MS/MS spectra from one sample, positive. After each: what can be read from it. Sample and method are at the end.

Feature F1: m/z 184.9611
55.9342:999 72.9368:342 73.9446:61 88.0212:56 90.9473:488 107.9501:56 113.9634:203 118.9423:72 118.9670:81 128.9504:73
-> Likely inorganic or metal-containing ion. Elutes at 1.9 min.

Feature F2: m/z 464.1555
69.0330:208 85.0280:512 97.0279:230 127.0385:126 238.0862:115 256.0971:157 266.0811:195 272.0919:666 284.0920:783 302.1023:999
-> C22H26NO10+; most likely C22H25NO10 as [M+H]+. No structure assigned. Elutes at 2.5 min.
Assigned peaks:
  m/z 302.1023 C16H16NO5+
  m/z 284.0920 C16H14NO4+
  m/z 272.0919 C15H14NO4+
  m/z 266.0811 C16H12NO3+
  m/z 256.0971 C15H14NO3+
  m/z 238.0862 C15H12NO2+
  m/z 127.0385 C6H7O3+
  m/z 97.0279 C5H5O2+
  m/z 85.0280 C4H5O2+
  m/z 69.0330 C4H5O+

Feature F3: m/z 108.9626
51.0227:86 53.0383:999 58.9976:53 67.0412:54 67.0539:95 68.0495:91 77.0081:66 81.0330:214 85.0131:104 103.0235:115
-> No confident match or formula. Elutes at 0.7 min.

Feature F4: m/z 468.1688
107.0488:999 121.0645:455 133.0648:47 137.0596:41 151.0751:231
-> Formula candidates: C29H23N3NaO2+ 0.15. By mass alone: 121.0645 C8H9O+, 107.0488 C7H7O+. Elutes at 3.0 min.

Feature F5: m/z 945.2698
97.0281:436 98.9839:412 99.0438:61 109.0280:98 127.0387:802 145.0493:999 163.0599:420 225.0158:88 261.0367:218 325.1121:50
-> By mass alone: 145.0493 C6H9O4+, 127.0387 C6H7O3+, 109.0280 C6H5O2+, 99.0438 C5H7O2+, 97.0281 C5H5O2+. Elutes at 0.8 min.

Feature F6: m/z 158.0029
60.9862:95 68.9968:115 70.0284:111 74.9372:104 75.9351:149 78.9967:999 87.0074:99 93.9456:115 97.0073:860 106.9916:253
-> By mass alone: 87.0074 C3H3O3+, 70.0284 C3H4NO+. Elutes at 1.2 min.

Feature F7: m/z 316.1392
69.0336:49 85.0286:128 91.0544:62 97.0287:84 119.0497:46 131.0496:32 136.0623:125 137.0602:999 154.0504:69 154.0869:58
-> Ion formula C14H22NO7+; adduct and structure open. This scan alone may not settle the call. Elutes at 1.0 min.
Assigned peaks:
  m/z 137.0602 C8H9O2+
  m/z 119.0497 C8H7O+
  m/z 97.0287 C5H5O2+
  m/z 91.0544 C7H7+
  m/z 85.0286 C4H5O2+
  m/z 69.0336 C4H5O+

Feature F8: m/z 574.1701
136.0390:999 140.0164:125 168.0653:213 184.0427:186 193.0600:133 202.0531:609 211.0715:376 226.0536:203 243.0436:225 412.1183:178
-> By mass alone: 168.0653 C8H10NO3+. Elutes at 2.9 min.

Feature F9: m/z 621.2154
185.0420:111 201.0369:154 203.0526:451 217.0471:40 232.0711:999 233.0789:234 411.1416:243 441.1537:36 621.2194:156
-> C28H38NaO14+; most likely C28H38O14 as [M+Na]+. No structure assigned. Elutes at 4.4 min.

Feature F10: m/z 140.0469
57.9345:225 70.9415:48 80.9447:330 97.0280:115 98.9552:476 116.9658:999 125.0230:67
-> By mass alone: 125.0230 C6H5O3+, 97.0280 C5H5O2+. Elutes at 1.5 min.

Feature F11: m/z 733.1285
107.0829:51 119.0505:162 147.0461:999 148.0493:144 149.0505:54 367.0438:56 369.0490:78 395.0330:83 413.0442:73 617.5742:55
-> Tentative composition C29H33O20S+. Elutes at 4.3 min.
Assigned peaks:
  m/z 367.0438 C19H11O8+
  m/z 147.0461 C6H11O2S+

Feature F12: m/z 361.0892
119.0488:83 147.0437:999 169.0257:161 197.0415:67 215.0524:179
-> [M+Na]+ of C16H18O8; probably O=C(C=Cc1ccc(O)cc1)OC1CC(O)(C(=O)O)CC(O)C1O or a near isomer. Likely class: Organooxygen compounds. Elutes at 3.2 min.
Structure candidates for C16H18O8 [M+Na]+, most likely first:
  O=C(C=Cc1ccc(O)cc1)OC1CC(O)(C(=O)O)CC(O)C1O (0.10)
  4-P-Coumaroylquinic acid, O=C(C=Cc1ccc(O)cc1)OC1C(O)CC(O)(C(=O)O)CC1O (0.10)
  O=C(C=Cc1ccc(O)cc1)OC(=O)C1(O)CC(O)C(O)C(O)C1 (0.04)
  other (0.76)
Assigned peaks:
  m/z 215.0524 C7H12NaO6+
  m/z 197.0415 C7H10NaO5+
  m/z 169.0257 C9H6NaO2+
  m/z 147.0437 C9H7O2+
  m/z 119.0488 C8H7O+

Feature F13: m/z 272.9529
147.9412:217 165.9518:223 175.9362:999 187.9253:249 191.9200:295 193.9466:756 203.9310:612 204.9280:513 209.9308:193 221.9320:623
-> Tentative composition C6H7N2NaO3PS2+. Elutes at 0.7 min.
Assigned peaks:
  m/z 221.9320 C4H3N2O3PS2+•
  m/z 209.9308 C3H3N2O3PS2+•

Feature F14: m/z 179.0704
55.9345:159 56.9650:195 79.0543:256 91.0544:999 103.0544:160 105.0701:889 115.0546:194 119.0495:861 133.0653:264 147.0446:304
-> C10H11O3+; most likely C10H10O3 as [M+H]+. No structure assigned. Elutes at 2.4 min.
Assigned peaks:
  m/z 147.0446 C9H7O2+
  m/z 133.0653 C9H9O+
  m/z 119.0495 C8H7O+
  m/z 115.0546 C9H7+
  m/z 105.0701 C8H9+
  m/z 103.0544 C8H7+
  m/z 91.0544 C7H7+
  m/z 79.0543 C6H7+

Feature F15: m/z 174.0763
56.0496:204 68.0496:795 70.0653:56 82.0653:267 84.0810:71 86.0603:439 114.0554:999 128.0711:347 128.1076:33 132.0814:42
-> C7H12NO4+; most likely C7H11NO4 as [M+H]+. No structure assigned. Likely class: Carboxylic acids and derivatives. Elutes at 0.9 min.
Structure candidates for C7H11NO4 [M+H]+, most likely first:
  5-carboxymethylproline, O=C(O)CC1CCC(C(=O)O)N1 (0.15)
  2-(prop-2-enylamino)butanedioic acid, C=CCNC(CC(=O)O)C(=O)O (0.05)
  2-(ethylideneamino)pentanedioic acid, CC=NC(CCC(=O)O)C(=O)O (0.04)
  other (0.76)
Assigned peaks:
  m/z 128.0711 C6H10NO2+
  m/z 114.0554 C5H8NO2+
  m/z 86.0603 C4H8NO+
  m/z 84.0810 C5H10N+
  m/z 82.0653 C5H8N+
  m/z 70.0653 C4H8N+
  m/z 68.0496 C4H6N+
  m/z 56.0496 C3H6N+

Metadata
Sample origin: Piper nigrum
Preparation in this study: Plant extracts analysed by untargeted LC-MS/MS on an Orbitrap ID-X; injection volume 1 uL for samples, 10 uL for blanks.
Method: Orbitrap ID-X, LC-MS/MS
Study: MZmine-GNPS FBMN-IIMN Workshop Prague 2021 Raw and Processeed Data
